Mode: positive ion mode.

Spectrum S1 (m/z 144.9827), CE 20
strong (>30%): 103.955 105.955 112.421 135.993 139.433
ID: Ion formula probably C5H2N2NaS+. Much of the strong signal is not assigned to this ion. RT 13.3 min.

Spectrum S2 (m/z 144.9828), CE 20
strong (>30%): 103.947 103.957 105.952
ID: Likely inorganic or metal-containing ion. Confidence 0.80. RT 13.3 min.

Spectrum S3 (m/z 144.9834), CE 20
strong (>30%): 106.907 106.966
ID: Ion formula probably C5H2N2NaS+. This scan alone may not settle the call. Much of the strong signal is not assigned to this ion. RT 13.3 min.

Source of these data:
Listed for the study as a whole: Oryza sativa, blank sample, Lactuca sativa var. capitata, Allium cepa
Instrument: Waters Xevo G2 Q-Tof
This injection: organism: Glycine max; tissue: seed; cultivar: Tsurunoko
Data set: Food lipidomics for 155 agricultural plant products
